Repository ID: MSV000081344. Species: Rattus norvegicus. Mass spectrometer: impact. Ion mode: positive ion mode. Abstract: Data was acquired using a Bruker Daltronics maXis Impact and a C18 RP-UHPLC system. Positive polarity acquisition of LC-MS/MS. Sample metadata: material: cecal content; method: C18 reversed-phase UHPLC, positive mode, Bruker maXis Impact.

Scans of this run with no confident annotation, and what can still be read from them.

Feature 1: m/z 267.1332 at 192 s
strong (>30%): 120.0797 [C8H10N+] 157.0609 [C6H9N2O3+]
medium (5-30%): 74.0600 [C3H8NO+] 84.0808 [C5H10N+] 91.0523 97.0306 110.0701 114.0551 [C5H8NO2+] 121.0772 129.1013 [C6H13N2O+] 130.0655 [C9H8N+] 130.0860 [C6H12NO2+] 166.0858 [C9H12NO2+] 175.1192
Assignment: Tentatively H-Thr-Phe-OH, CC(O)C(N)C(=O)NC(Cc1ccccc1)C(=O)O or a related isomer (C13H18N2O4, [M+H]+). Class: Carboxylic acids and derivatives.
Possible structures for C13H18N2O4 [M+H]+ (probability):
- H-Thr-Phe-OH, CC(O)C(N)C(=O)NC(Cc1ccccc1)C(=O)O 21%
- something else 79%

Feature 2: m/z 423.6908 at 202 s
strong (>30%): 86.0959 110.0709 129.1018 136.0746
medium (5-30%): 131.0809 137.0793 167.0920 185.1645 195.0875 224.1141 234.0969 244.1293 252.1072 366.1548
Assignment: By mass alone: 86.0959 C5H12N+. Possible markers: 86.0959 (leucine or isoleucine immonium).

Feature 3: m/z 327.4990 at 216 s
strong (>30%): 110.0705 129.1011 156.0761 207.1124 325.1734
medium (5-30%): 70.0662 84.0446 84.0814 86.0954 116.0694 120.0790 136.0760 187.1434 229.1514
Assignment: By mass alone: 116.0694 C5H10NO2+, 86.0954 C5H12N+, 84.0814 C5H10N+, 84.0446 C4H6NO+, 70.0662 C4H8N+. Possible markers: 86.0954 (leucine or isoleucine immonium), 70.0662 (proline immonium).
